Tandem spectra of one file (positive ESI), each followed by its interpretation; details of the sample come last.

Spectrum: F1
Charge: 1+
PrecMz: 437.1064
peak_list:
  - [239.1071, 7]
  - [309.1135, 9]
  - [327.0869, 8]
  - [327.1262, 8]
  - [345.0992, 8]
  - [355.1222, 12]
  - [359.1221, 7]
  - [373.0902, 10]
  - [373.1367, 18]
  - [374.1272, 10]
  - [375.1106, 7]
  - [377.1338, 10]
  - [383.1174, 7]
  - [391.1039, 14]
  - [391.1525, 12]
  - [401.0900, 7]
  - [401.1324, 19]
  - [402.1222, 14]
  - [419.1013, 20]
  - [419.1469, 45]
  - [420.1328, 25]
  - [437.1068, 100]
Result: Tentative composition C18H22NaO11+. Another ion of the same compound would help confirm this. Eluted at 40 s.

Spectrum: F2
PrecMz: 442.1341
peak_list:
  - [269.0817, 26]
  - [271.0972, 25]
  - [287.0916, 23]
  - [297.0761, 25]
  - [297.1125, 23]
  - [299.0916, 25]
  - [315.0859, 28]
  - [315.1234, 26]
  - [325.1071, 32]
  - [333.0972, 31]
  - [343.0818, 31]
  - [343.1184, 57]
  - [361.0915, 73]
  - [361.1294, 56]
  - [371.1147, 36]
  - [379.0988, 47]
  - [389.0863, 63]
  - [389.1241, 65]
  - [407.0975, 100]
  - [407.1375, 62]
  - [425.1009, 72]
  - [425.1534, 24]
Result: Mass differences fit H2O + NH3 to 407.0975. Eluted at 41 s.

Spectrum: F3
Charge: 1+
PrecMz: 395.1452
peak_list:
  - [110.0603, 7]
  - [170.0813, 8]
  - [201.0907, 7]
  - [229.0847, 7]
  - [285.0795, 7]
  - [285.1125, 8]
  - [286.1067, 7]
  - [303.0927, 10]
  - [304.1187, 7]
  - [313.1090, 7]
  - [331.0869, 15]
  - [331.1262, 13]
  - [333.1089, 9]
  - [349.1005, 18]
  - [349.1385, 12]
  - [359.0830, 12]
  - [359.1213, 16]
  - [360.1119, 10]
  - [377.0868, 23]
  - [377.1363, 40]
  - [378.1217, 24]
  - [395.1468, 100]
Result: Mass differences fit H2O to 377.1363. Small ions: 170.0813 C8H12NO3+, 110.0603 C6H8NO+. Eluted at 65 s.

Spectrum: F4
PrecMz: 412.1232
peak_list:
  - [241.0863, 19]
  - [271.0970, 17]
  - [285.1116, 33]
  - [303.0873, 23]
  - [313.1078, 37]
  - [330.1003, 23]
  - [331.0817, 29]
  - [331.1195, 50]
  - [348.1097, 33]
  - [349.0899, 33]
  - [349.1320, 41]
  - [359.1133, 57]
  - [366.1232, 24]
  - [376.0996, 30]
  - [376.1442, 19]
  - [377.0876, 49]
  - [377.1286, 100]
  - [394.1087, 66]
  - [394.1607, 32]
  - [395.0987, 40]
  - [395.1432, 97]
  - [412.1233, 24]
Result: Tentative composition C18H22NO10+. Another ion of the same compound would help confirm this. Eluted at 140 s.

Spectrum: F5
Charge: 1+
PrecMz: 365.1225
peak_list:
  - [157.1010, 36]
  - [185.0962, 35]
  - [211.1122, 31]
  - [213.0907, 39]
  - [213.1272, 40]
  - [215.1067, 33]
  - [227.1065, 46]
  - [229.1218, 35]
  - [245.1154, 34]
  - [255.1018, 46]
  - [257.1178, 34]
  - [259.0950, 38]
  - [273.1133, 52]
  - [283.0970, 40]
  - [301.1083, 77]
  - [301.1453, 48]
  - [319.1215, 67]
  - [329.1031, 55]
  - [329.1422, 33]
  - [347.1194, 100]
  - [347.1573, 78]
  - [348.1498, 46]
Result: Mass differences fit 2 H2O to 329.1031, CH2O2 + H2O to 301.1083. Eluted at 210 s.

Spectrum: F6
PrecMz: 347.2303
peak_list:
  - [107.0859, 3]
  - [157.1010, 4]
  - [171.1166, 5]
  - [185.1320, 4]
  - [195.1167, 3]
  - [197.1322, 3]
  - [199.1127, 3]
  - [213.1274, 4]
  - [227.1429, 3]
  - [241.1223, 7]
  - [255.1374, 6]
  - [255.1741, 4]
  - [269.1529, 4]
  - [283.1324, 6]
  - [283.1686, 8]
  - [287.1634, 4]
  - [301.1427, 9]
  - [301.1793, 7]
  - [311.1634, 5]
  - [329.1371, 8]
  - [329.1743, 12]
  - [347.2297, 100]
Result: Small ions: 107.0859 C8H11+. Eluted at 417 s.

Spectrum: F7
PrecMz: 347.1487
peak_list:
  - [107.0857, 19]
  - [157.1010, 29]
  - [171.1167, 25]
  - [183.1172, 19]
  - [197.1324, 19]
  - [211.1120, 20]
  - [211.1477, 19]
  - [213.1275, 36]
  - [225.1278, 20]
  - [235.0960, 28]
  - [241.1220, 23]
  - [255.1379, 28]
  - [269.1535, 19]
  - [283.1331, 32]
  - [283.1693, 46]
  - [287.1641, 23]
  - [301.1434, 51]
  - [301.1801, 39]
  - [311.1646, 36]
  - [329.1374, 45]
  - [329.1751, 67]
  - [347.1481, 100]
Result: Ion C19H23O6+, likely [M+H]+ of C19H22O6; structure open. Eluted at 423 s.
Fragment ions: 107.0857 C8H11+ | 171.1167 C13H15+ | 183.1172 C14H15+ | 197.1324 C15H17+ | 211.1120 C15H15O+ | 213.1275 C15H17O+ | 225.1278 C16H17O+ | 241.1220 C16H17O2+ | 255.1379 C17H19O2+ | 269.1535 C18H21O2+ | 283.1331 C18H19O3+ | 301.1434 C18H21O4+ | 347.1481 precursor

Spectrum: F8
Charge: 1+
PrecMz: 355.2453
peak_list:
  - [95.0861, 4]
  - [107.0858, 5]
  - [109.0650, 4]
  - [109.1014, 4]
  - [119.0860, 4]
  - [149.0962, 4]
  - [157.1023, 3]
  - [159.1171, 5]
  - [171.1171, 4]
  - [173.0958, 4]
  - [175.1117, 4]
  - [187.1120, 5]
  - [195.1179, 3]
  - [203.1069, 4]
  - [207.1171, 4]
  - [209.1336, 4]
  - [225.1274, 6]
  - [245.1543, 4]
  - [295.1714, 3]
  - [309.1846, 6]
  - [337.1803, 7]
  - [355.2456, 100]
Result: The ion is C18H36NaO5+. Another ion of the same compound would help confirm this. Eluted at 535 s.

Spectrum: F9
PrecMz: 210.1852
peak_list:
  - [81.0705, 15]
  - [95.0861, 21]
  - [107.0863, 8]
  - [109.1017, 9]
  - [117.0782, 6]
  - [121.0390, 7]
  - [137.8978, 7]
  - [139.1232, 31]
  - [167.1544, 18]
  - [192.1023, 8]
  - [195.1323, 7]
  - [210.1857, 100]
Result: The ion is C13H24NO+. A better scan would help confirm this. Eluted at 547 s.

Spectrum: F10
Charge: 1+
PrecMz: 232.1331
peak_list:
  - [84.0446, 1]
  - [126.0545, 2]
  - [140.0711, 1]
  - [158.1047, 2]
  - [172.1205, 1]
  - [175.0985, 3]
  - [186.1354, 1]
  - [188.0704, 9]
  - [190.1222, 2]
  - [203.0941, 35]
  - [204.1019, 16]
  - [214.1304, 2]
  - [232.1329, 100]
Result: Likely 7-Diethylamino-4-methylcoumarin, CCN(CC)c1ccc2c(C)cc(=O)oc2c1 (C14H17NO2, [M+H]+). Likely class: Coumarins and derivatives. Eluted at 571 s.
Fragment ions: 126.0545 C6H8NO2+ | 188.0704 C11H10NO2+ | 190.1222 C12H16NO+ | 203.0941 C12H13NO2+• | 204.1019 C12H14NO2+ | 232.1329 precursor
Structure candidates for C14H17NO2 [M+H]+, most likely first: 7-Diethylamino-4-methylcoumarin, CCN(CC)c1ccc2c(C)cc(=O)oc2c1 (0.85) | something else (0.15)

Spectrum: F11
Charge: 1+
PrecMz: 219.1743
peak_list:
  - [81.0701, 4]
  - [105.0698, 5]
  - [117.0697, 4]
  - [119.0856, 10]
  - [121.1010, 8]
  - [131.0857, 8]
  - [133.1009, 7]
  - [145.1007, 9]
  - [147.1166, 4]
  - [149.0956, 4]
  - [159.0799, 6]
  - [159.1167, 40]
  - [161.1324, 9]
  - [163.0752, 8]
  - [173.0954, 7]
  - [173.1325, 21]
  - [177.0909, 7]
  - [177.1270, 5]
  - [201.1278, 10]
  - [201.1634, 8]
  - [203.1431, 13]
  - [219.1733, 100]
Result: Mass differences fit H2O to 201.1634, C3H6 to 177.1270, C2H6O to 173.1325. Small ions: 173.1325 C13H17+, 161.1324 C12H17+, 131.0857 C10H11+, 119.0856 C9H11+, 117.0697 C9H9+, 105.0698 C8H9+, 81.0701 C6H9+. Eluted at 584 s.

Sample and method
Source given for the study: environmental samples
MS platform: Q Exactive
Preparation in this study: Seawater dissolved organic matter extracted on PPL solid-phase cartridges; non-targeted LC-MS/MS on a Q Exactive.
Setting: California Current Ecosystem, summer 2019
Extract: PPL solid-phase extraction
Material: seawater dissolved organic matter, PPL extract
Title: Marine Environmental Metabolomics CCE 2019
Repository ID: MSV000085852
